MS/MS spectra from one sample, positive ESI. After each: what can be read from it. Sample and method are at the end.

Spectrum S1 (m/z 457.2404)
109.065;7(C7H9O+) 147.044;8(C9H7O2+) 147.117;9(C11H15+) 191.143;27(C13H19O+) 201.037;9(C6H10NaO6+) 203.052;47(C6H12NaO6+) 209.154;33(C13H21O2+) 277.177;46(C15H26NaO3+ (loss of C6H12O6)) 295.188;12(C15H28NaO4+ (loss of C6H10O5)) 369.189;10(C17H30NaO7+ (loss of C4H8O2)) 387.198;25 413.179;9(C18H30NaO9+ (loss of C3H8)) 439.231;21(C21H36NaO8+ (loss of H2O)) 457.240;999(C21H38NaO9+ (precursor))
Assignment: Tentative composition C21H38NaO9+. Estimated probability 0.87. Collision energy 27.5.

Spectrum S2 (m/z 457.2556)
105.070;20 119.086;24 123.042;30 223.094;999(C10H16NaO4+) 224.097;27
Assignment: Tentative composition C25H38NaO6+. Estimated probability 0.69. Collision energy 27.5.

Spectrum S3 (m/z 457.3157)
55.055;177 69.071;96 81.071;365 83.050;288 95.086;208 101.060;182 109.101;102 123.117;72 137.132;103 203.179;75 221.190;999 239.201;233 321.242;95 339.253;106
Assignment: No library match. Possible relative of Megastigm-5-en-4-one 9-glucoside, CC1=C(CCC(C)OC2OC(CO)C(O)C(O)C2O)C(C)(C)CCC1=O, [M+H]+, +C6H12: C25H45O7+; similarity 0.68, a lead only. Tentative formulas, best first: C25H45O7+ (84% of fragment height). Top candidate: [M+H]+ of C25H44O7. Assuming C25H45O7+: fragments: 339.253 C20H35O4+, 321.242 C20H33O3+, 239.201 C15H27O2+, 221.190 C15H25O+, 203.179 C15H23+, 137.132 C10H17+, 123.117 C9H15+, 109.101 C8H13+, 101.060 C5H9O2+, 95.086 C7H11+, 83.050 C5H7O+, 81.071 C6H9+, 69.071 C5H9+, 55.055 C4H7+. Collision energy 27.5.

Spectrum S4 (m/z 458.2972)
55.055;82(C4H7+) 70.066;27 72.081;999(C4H10N+) 84.045;205(C4H6NO+) 86.097;459(C5H12N+) 101.071;29 130.050;436(C5H8NO3+) 147.076;619(C5H11N2O3+) 171.149;292(C9H19N2O+) 199.144;342(C10H19N2O2+) 243.134;61(C11H19N2O4+) 260.160;610(C11H22N3O4+ (loss of C10H18N2O2)) 312.228;76(C16H30N3O3+ (loss of C5H10N2O3)) 458.301;33(C21H40N5O6+ (precursor))
Assignment: [M+H]+ of C21H39N5O6; a weak lead is CCC(C)C(NC(=O)C(NC(=O)C(N)C(C)C)C(C)C)C(=O)NC(CCC(N)=O)C(=O)O or something close to it. Estimated probability 0.52. Collision energy 27.5.
Candidates for C21H39N5O6 [M+H]+, with the chance of each: CCC(C)C(NC(=O)C(NC(=O)C(N)C(C)C)C(C)C)C(=O)NC(CCC(N)=O)C(=O)O 0.30; CC(C)CC(NC(=O)C(NC(=O)C(N)C(C)C)C(C)C)C(=O)NC(CCC(N)=O)C(=O)O (in silico) 0.11; not listed 0.59

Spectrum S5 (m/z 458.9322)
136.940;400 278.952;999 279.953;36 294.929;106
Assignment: Reads as inorganic or metal-containing ion. Estimated probability 0.65. Collision energy 27.5.

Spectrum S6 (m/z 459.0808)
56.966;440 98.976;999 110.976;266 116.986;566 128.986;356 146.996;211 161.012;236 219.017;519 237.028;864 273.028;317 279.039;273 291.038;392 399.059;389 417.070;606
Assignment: Probably not a sample metabolite as such: calcium adduct ion, CaC17H23O12+. Estimated probability 0.80. Collision energy 27.5.

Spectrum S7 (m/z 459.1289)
134.046;100(C5H4N5+) 163.039;73 165.023;104(C6H5N4S+) 182.049;772(C6H8N5S+) 208.029;999 209.031;26 297.109;26 298.093;22 327.087;513(C11H15N6O4S+ (loss of C5H8O4)) 328.090;22
Assignment: Likely CSc1nc(NC(=O)NC(C(=O)O)C(C)O)c2ncn(C3OC(CO)C(O)C3O)c2n1 (C16H22N6O8S, [M+H]+). Estimated probability 0.73. Collision energy 27.5.
Candidates for C16H22N6O8S [M+H]+, with the chance of each: CSc1nc(NC(=O)NC(C(=O)O)C(C)O)c2ncn(C3OC(CO)C(O)C3O)c2n1 0.73; not listed 0.27

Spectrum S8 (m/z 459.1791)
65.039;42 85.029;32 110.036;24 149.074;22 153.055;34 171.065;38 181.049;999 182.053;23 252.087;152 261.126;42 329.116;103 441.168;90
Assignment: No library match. Tentative formulas, best first: C20H31N2O8S+ (85% of fragment height). Collision energy 27.5.
